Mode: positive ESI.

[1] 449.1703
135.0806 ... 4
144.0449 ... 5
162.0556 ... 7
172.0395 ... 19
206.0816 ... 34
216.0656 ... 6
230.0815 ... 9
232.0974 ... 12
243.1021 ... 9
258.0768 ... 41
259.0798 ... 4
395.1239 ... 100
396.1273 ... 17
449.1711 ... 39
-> C25H25N2O6+; most likely C25H24N2O6 as [M+H]+. No structure assigned. (p = 0.77). Eluted at 8.6 min.
Assigned peaks: 135.0806 = C9H11O+; 144.0449 = C9H6NO+; 162.0556 = C9H8NO2+; 172.0395 = C10H6NO2+; 206.0816 = C11H12NO3+; 216.0656 = C12H10NO3+; 230.0815 = C13H12NO3+; 232.0974 = C13H14NO3+; 243.1021 = C15H15O3+; 258.0768 = C14H12NO4+ (C11H13NO2 lost); 395.1239 = C21H19N2O6+ (C4H6 lost); 449.1711 = C25H25N2O6+ (precursor)

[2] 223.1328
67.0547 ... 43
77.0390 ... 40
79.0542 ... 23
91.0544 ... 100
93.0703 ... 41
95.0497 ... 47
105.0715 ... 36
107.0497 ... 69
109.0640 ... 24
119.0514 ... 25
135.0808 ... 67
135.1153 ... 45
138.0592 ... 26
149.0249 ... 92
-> C13H19O3+; most likely C13H18O3 as [M+H]+. No structure assigned. Eluted at 8.6 min.

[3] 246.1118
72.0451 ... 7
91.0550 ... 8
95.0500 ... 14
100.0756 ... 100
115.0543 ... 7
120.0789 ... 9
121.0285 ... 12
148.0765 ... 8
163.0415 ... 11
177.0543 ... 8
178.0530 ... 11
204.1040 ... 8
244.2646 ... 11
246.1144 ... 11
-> Ion formula probably C14H16NO3+. (p = 0.87). Eluted at 8.7 min.
Assigned peaks: 72.0451 = C3H6NO+ (C11H10O2 lost); 91.0550 = C7H7+ (C7H9NO3 lost); 95.0500 = C6H7O+ (C8H9NO2 lost); 100.0756 = C5H10NO+ (C9H6O2 lost); 115.0543 = C9H7+ (C5H9NO3 lost); 121.0285 = C7H5O2+ (C7H11NO lost); 148.0765 = C9H10NO+ (C5H6O2 lost); 177.0543 = C10H9O3+ (C4H7N lost); 246.1144 = C14H16NO3+ (precursor)

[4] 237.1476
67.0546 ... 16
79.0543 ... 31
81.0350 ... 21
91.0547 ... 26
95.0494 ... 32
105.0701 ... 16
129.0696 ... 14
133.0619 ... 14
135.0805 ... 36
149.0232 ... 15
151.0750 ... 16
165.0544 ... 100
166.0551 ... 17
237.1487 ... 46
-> C14H21O3+; most likely C14H20O3 as [M+H]+. No structure assigned. (p = 0.84). Eluted at 8.7 min.
Assigned peaks: 67.0546 = C5H7+ (C9H14O3 lost); 79.0543 = C6H7+ (C8H14O3 lost); 91.0547 = C7H7+ (C7H14O3 lost); 95.0494 = C6H7O+ (C8H14O2 lost); 105.0701 = C8H9+ (C6H12O3 lost); 129.0696 = C10H9+ (C4H12O3 lost); 135.0805 = C9H11O+ (C5H10O2 lost); 151.0750 = C9H11O2+ (C5H10O lost); 165.0544 = C9H9O3+ (C5H12 lost); 237.1487 = C14H21O3+ (precursor)

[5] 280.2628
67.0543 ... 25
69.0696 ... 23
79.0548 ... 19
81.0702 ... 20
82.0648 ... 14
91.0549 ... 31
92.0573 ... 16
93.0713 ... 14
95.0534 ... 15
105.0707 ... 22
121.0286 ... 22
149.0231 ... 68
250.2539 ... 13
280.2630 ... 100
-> Composition C18H34NO+; not identified further. Eluted at 8.8 min.

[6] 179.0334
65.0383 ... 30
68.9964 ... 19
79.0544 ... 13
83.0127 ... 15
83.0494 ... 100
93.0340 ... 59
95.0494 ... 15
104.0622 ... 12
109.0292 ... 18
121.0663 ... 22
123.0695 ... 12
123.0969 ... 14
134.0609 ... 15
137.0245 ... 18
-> Composition C9H7O4+; not identified further. Eluted at 9.0 min.

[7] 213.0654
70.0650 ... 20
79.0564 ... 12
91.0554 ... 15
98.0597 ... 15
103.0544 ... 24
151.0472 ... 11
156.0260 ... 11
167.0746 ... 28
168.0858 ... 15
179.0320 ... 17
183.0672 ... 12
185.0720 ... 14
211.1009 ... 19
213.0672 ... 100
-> Mass differences fit CO to 185.0720. Fragments with one fitting formula: 103.0544 C8H7+, 70.0650 C4H8N+. Formula: undetermined. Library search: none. Eluted at 9.0 min.

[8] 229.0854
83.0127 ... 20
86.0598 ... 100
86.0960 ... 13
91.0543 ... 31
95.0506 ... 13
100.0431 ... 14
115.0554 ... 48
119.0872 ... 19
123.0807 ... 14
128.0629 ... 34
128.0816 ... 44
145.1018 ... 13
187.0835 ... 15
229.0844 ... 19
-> Mass differences fit C5H7NO3 to 100.0431. Fragments with one fitting formula: 145.1018 C11H13+, 128.0816 C5H10N3O+, 91.0543 C7H7+, 86.0960 C5H12N+, 86.0598 C4H8NO+, 83.0127 C4H3O2+. Formula: undetermined. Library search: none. Eluted at 9.0 min.

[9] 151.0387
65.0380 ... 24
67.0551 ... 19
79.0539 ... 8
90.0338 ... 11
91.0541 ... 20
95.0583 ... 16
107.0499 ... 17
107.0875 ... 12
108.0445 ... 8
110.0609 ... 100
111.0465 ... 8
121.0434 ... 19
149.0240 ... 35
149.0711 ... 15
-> Ion formula probably C8H7O3+. Much of the strong signal is not assigned to this ion. Eluted at 9.0 min.

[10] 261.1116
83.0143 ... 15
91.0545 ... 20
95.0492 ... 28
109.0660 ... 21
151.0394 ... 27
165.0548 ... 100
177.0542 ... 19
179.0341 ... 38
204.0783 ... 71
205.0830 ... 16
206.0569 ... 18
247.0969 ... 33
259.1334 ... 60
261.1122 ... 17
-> C15H17O4+; most likely C15H16O4 as [M+H]+. No structure assigned. (p = 0.81). Eluted at 9.0 min.
Assigned peaks: 91.0545 = C7H7+ (C8H10O4 lost); 95.0492 = C6H7O+ (C9H10O3 lost); 151.0394 = C8H7O3+ (C7H10O lost); 165.0548 = C9H9O3+ (C6H8O lost); 177.0542 = C10H9O3+ (C5H8O lost); 179.0341 = C9H7O4+ (C6H10 lost); 204.0783 = C12H12O3+•; 206.0569 = C11H10O4+•; 247.0969 = C14H15O4+ (CH2 lost); 261.1122 = C15H17O4+ (precursor)

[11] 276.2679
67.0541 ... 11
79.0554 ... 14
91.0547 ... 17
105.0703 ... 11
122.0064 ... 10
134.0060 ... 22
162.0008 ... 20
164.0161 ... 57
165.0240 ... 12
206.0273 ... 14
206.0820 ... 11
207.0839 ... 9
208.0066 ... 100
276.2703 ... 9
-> Composition C19H34N+; not identified further. This ion alone may not settle the call. Much of the strong signal is not assigned to this ion. Eluted at 9.1 min.

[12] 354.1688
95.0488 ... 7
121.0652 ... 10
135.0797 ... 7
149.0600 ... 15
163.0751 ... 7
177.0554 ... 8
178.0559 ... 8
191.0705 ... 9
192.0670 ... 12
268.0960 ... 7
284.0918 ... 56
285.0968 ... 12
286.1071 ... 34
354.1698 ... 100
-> Ion formula probably C21H24NO4+. (p = 0.84). Eluted at 9.1 min.
Assigned peaks: 95.0488 = C6H7O+; 121.0652 = C8H9O+; 135.0797 = C9H11O+; 149.0600 = C9H9O2+; 163.0751 = C10H11O2+ (C11H13NO2 lost); 177.0554 = C10H9O3+ (C11H15NO lost); 191.0705 = C11H11O3+ (C10H13NO lost); 268.0960 = C16H14NO3+ (C5H10O lost); 284.0918 = C16H14NO4+ (C5H10 lost); 286.1071 = C16H16NO4+ (C5H8 lost); 354.1698 = C21H24NO4+ (precursor)

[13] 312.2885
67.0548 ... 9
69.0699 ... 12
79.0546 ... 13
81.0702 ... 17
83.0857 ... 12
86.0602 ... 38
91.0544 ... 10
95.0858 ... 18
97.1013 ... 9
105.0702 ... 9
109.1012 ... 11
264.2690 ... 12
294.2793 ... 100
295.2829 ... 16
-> A weak lead: SPB 19:2;O2, C19H37NO2, [M+H]+. (p = 0.87). Eluted at 9.1 min.
Assigned peaks: 67.0548 = C5H7+; 69.0699 = C5H9+; 79.0546 = C6H7+; 81.0702 = C6H9+; 83.0857 = C6H11+; 86.0602 = C4H8NO+; 91.0544 = C7H7+; 95.0858 = C7H11+; 97.1013 = C7H13+; 105.0702 = C8H9+; 109.1012 = C8H13+; 264.2690 = C18H34N+ (CH4O2 lost); 294.2793 = C19H36NO+ (H2O lost)

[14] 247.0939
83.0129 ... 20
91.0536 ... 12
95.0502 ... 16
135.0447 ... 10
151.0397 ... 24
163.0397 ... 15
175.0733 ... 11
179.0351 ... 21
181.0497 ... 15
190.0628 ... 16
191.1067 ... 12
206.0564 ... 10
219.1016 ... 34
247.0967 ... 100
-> Ion formula probably C14H15O4+. (p = 0.79). Eluted at 9.1 min.
Assigned peaks: 83.0129 = C4H3O2+ (C10H12O2 lost); 91.0536 = C7H7+ (C7H8O4 lost); 135.0447 = C8H7O2+ (C6H8O2 lost); 151.0397 = C8H7O3+ (C6H8O lost); 163.0397 = C9H7O3+ (C5H8O lost); 179.0351 = C9H7O4+ (C5H8 lost); 181.0497 = C9H9O4+ (C5H6 lost); 190.0628 = C11H10O3+•; 191.1067 = C12H15O2+ (C2O2 lost); 206.0564 = C11H10O4+•; 219.1016 = C13H15O3+ (CO lost); 247.0967 = C14H15O4+ (precursor)

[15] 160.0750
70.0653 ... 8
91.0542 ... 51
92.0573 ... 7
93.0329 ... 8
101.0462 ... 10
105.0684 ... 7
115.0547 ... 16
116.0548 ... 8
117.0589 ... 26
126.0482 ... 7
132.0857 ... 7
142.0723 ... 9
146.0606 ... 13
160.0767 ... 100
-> C10H10NO+; most likely C10H9NO as [M+H]+. No structure assigned. Eluted at 9.1 min.

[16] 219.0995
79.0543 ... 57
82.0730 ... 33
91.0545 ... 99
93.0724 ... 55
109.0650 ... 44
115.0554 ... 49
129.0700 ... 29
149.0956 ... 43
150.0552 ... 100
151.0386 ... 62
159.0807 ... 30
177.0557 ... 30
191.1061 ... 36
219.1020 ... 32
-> C13H15O3+; most likely C13H14O3 as [M+H]+. No structure assigned. This scan alone may not settle the call. (p = 0.71). Eluted at 9.1 min.
Assigned peaks: 79.0543 = C6H7+ (C7H8O3 lost); 91.0545 = C7H7+ (C6H8O3 lost); 109.0650 = C7H9O+ (C6H6O2 lost); 129.0700 = C10H9+ (C3H6O3 lost); 149.0956 = C10H13O+ (C3H2O2 lost); 151.0386 = C8H7O3+ (C5H8 lost); 159.0807 = C11H11O+ (C2H4O2 lost); 177.0557 = C10H9O3+ (C3H6 lost); 191.1061 = C12H15O2+ (CO lost); 219.1020 = C13H15O3+ (precursor)
Structure candidates for C13H14O3 [M+H]+, most likely first: CC=CC=CC=Cc1cc(O)c(C)c(=O)o1 (in silico) 0.05; 4-hydroxy-3,7,7-trimethylcyclohepta[b]pyran-2-one, Cc1c(O)c2c(oc1=O)C=CC(C)(C)C=C2 0.05; not listed 0.90

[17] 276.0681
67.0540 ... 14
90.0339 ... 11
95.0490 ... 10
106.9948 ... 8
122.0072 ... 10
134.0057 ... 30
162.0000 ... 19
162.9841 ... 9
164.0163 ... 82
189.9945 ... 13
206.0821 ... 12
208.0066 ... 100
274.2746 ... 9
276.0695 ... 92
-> Mass differences fit C5H8 to 208.0066. Candidate ion formulas, none certain: C14H14NO3S+ 0.60. Top candidate: [M+H]+ of C14H13NO3S. Under C14H14NO3S+: fragments: 208.0066 C9H6NO3S+, 206.0821 C11H12NO3+, 164.0163 C8H6NOS+, 134.0057 C7H4NS+, 95.0490 C6H7O+, 90.0339 C6H4N+, 67.0540 C5H7+. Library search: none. Eluted at 9.1 min.

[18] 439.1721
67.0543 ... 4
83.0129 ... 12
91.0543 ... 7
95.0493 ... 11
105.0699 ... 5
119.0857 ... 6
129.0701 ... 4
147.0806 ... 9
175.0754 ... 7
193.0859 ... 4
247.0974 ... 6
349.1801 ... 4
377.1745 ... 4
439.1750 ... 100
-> Ion formula probably C25H27O7+. (p = 0.87). Eluted at 9.2 min.
Assigned peaks: 67.0543 = C5H7+; 83.0129 = C4H3O2+; 91.0543 = C7H7+; 95.0493 = C6H7O+; 105.0699 = C8H9+; 119.0857 = C9H11+; 129.0701 = C10H9+; 147.0806 = C10H11O+; 175.0754 = C11H11O2+; 193.0859 = C11H13O3+; 247.0974 = C14H15O4+ (C11H12O3 lost); 349.1801 = C23H25O3+ (C2H2O4 lost); 377.1745 = C24H25O4+ (CH2O3 lost); 439.1750 = C25H27O7+ (precursor)

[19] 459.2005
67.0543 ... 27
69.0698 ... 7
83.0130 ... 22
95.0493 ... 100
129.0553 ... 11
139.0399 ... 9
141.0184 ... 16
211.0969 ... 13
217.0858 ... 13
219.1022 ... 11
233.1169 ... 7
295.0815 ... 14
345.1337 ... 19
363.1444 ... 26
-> Ion formula probably C25H31O8+. (p = 0.83). Eluted at 9.2 min.
Assigned peaks: 67.0543 = C5H7+; 69.0698 = C5H9+; 83.0130 = C4H3O2+; 95.0493 = C6H7O+; 129.0553 = C6H9O3+; 139.0399 = C7H7O3+; 141.0184 = C6H5O4+; 211.0969 = C11H15O4+; 217.0858 = C13H13O3+; 219.1022 = C13H15O3+; 233.1169 = C14H17O3+; 295.0815 = C14H15O7+ (C11H16O lost); 345.1337 = C19H21O6+ (C6H10O2 lost); 363.1444 = C19H23O7+ (C6H8O lost)

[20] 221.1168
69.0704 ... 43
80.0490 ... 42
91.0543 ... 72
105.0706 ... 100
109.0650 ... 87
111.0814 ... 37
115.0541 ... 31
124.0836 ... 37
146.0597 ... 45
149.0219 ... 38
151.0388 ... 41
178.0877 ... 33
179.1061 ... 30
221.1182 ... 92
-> Composition C13H17O3+; not identified further. Eluted at 9.2 min.

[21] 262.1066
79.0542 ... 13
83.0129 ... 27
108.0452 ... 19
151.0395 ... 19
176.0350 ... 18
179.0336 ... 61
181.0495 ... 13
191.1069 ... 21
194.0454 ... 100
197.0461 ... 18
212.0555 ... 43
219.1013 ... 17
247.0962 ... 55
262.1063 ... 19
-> Ion formula probably C14H16NO4+. (p = 0.84). Eluted at 9.2 min.
Assigned peaks: 79.0542 = C6H7+ (C8H9NO4 lost); 83.0129 = C4H3O2+ (C10H13NO2 lost); 108.0452 = C6H6NO+ (C8H10O3 lost); 151.0395 = C8H7O3+ (C6H9NO lost); 176.0350 = C9H6NO3+ (C5H10O lost); 179.0336 = C9H7O4+ (C5H9N lost); 181.0495 = C9H9O4+ (C5H7N lost); 191.1069 = C12H15O2+ (C2HNO2 lost); 194.0454 = C9H8NO4+ (C5H8 lost); 197.0461 = C12H7NO2+•; 219.1013 = C13H15O3+ (HNCO lost); 262.1063 = C14H16NO4+ (precursor)

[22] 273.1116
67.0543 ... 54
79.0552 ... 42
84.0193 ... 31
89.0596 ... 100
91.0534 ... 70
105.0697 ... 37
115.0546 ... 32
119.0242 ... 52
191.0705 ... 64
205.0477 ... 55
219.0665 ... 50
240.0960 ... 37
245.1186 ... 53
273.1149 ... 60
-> Mass differences fit CO to 245.1186. Fragments with one fitting formula: 115.0546 C9H7+, 105.0697 C8H9+, 91.0534 C7H7+, 89.0596 C4H9O2+, 79.0552 C6H7+, 67.0543 C5H7+. Formula: undetermined. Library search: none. Eluted at 9.2 min.

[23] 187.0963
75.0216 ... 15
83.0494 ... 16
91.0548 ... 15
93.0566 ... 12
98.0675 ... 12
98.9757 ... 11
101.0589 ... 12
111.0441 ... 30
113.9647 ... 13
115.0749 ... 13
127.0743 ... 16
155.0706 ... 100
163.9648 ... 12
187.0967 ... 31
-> Ion formula probably C9H15O4+. (p = 0.84). Eluted at 9.3 min.
Assigned peaks: 83.0494 = C5H7O+ (C4H8O3 lost); 91.0548 = C7H7+ (C2H8O4 lost); 101.0589 = C5H9O2+ (C4H6O2 lost); 111.0441 = C6H7O2+ (C3H8O2 lost); 115.0749 = C6H11O2+ (C3H4O2 lost); 155.0706 = C8H11O3+ (CH4O lost); 187.0967 = C9H15O4+ (precursor)

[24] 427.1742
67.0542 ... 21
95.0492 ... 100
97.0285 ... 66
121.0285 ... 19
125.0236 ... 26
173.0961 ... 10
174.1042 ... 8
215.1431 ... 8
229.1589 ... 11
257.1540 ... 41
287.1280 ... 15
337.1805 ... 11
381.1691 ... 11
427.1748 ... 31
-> C24H27O7+; most likely C24H26O7 as [M+H]+. No structure assigned. (p = 0.82). Eluted at 9.3 min.
Assigned peaks: 67.0542 = C5H7+; 95.0492 = C6H7O+; 97.0285 = C5H5O2+; 121.0285 = C7H5O2+; 125.0236 = C6H5O3+; 173.0961 = C12H13O+; 215.1431 = C15H19O+; 229.1589 = C16H21O+ (C8H6O6 lost); 257.1540 = C17H21O2+ (C7H6O5 lost); 287.1280 = C17H19O4+ (C7H8O3 lost); 337.1805 = C22H25O3+ (C2H2O4 lost); 381.1691 = C23H25O5+ (CH2O2 lost); 427.1748 = C24H27O7+ (precursor)

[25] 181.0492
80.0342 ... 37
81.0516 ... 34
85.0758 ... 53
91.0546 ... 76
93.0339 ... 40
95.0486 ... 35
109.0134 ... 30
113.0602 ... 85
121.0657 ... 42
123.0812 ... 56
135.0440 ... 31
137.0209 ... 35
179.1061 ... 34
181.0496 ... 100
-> Composition C9H9O4+; not identified further. Much of the strong signal is not assigned to this ion. Eluted at 9.3 min.

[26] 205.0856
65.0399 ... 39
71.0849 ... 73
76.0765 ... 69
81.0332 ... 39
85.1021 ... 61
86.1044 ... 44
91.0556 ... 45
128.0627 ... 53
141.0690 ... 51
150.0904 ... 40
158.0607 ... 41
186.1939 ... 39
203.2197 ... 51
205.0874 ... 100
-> Ion formula probably C12H13O3+. Eluted at 9.3 min.

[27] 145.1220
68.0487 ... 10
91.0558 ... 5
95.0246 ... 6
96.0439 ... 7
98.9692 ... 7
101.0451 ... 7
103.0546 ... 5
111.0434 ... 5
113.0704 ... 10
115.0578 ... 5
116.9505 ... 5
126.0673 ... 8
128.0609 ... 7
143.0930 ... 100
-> Ion formula probably C8H17O2+. Much of the strong signal is not assigned to this ion. Eluted at 9.3 min.

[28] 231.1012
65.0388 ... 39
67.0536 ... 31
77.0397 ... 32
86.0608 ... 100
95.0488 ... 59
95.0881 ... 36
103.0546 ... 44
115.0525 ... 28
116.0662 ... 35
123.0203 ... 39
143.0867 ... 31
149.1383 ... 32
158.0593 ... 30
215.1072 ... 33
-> Ion formula probably C14H15O3+. Eluted at 9.3 min.

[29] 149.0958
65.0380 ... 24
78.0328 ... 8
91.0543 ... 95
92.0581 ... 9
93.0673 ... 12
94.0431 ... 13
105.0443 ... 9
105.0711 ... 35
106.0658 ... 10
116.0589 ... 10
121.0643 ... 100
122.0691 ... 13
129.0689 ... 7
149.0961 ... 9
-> Composition C10H13O+; not identified further. This scan alone may not settle the call. (p = 0.98). Eluted at 9.3 min.
Assigned peaks: 65.0380 = C5H5+ (C5H8O lost); 91.0543 = C7H7+ (C3H6O lost); 121.0643 = C8H9O+ (C2H4 lost); 149.0961 = C10H13O+ (precursor)
Structure candidates for C10H12O [M+H]+, most likely first: Anethole, CC=Cc1ccc(OC)cc1 0.23; not listed 0.77

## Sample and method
Sample origin: Penicillium chrysogenum
Acquired on: impact II
Preparation in this study: Fungal extracts analyzed on a Bruker Impact II QTOF mass spectrometer.
Study design: A set of extracts from Amazonian fungal strains (endophytes, soil and sediment fungi) analyzed by LC-MS on an Impact II instrument. Runs are different species, with no treatment groups.
Material: fungal extract
Study: Set of Amazonian fungal strains part 3
